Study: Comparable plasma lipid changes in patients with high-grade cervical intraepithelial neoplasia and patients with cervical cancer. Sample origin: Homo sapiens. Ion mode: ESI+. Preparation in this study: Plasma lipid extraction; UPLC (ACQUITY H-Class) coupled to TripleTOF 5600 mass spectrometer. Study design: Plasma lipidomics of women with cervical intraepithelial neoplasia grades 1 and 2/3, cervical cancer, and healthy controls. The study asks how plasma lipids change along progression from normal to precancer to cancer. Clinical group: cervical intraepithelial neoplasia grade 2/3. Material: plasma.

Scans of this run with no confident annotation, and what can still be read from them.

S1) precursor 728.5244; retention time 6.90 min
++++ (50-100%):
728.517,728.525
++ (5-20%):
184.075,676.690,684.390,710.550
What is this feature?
Likely formula C40H74NO8P ([M+H]+, ion C40H75NO8P+).

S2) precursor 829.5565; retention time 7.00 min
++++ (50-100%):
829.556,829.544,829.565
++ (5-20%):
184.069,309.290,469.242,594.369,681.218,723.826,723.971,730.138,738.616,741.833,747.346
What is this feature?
Ion formula probably C48H79NO8P+. The selected precursor is its M+1 isotope peak.

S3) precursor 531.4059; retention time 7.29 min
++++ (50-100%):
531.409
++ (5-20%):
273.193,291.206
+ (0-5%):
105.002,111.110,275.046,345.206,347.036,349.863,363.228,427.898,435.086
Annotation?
Ion formula probably C30H59O5S+. This scan alone may not settle the call.

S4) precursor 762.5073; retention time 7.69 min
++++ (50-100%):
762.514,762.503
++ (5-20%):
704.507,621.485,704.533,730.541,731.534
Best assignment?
Losses from the precursor: C2H8NO4P to 621.485. Ion formula probably C43H73NO8P+.

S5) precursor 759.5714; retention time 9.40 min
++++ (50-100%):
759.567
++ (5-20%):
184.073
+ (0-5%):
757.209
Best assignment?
Likely the lipid PC 34:2 (C42H80NO8P, [M+H]+). The selected precursor is its M+1 isotope peak. (p = 0.70)

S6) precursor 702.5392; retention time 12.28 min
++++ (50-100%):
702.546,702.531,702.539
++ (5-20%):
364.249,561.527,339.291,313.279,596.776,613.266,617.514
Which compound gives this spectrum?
Fragment formulas: 561.527 C37H69O3+, 364.249 C21H34NO4+. Likely the lipid PE O-34:2 (C39H76NO7P, [M+H]+). (p = 0.83)

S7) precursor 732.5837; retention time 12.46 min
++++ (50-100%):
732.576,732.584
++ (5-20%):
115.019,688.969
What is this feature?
Ion formula probably C41H83NO7P+. This scan alone may not settle the call. (p = 0.74)

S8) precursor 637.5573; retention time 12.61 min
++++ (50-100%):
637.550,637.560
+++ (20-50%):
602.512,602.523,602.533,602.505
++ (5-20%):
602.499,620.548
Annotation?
Losses from the precursor: H2O + NH3 to 602.523. Ion formula probably C39H74NO5+. The selected precursor is its M+1 isotope peak. (p = 0.62)

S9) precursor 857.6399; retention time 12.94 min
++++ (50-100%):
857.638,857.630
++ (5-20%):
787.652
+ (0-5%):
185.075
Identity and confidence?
Ion formula probably C48H91NO9P+. The selected precursor is its M+1 isotope peak.

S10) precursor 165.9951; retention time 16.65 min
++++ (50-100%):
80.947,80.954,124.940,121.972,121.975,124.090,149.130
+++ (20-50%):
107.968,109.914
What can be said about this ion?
Likely inorganic or metal-containing ion. (p = 0.65)
